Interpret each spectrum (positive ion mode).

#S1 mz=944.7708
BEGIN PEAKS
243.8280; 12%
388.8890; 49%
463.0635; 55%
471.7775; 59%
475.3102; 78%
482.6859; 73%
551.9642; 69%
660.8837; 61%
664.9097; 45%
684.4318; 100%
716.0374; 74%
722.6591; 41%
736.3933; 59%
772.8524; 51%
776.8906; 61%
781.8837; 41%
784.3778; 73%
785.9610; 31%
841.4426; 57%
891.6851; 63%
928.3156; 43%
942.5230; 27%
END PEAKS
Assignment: Ion formula probably C61H102NO6+. Some main peaks are unassigned, so the spectrum may be mixed. Elutes at 37 s.

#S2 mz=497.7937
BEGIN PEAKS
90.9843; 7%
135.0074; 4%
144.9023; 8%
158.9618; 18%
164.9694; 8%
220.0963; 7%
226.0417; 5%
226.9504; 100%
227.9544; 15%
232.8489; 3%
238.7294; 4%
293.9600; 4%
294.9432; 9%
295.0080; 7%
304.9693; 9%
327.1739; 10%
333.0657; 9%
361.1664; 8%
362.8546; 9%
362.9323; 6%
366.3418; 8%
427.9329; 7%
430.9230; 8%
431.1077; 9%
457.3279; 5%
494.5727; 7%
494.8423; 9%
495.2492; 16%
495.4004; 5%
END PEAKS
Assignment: Reads as inorganic or metal-containing ion. Elutes at 555 s.

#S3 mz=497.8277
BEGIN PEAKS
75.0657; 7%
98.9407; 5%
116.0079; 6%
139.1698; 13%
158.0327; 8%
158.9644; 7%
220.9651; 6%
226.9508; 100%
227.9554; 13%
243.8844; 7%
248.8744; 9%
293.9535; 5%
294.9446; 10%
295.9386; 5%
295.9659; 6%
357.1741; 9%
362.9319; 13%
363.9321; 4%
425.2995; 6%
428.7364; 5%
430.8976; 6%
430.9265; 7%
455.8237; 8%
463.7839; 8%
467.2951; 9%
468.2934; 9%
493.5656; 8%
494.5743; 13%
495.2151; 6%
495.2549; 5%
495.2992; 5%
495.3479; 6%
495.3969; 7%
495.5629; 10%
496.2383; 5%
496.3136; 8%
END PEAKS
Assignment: Reads as inorganic or metal-containing ion. Elutes at 574 s.

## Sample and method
Organism: Homo sapiens
MS platform: maXis
Sample: material: skin swab; clinical group: healthy; method: electrospray ionization (positive), C18 reverse phase, maXis Impact; extract: ethanol-water (1:1)
Project: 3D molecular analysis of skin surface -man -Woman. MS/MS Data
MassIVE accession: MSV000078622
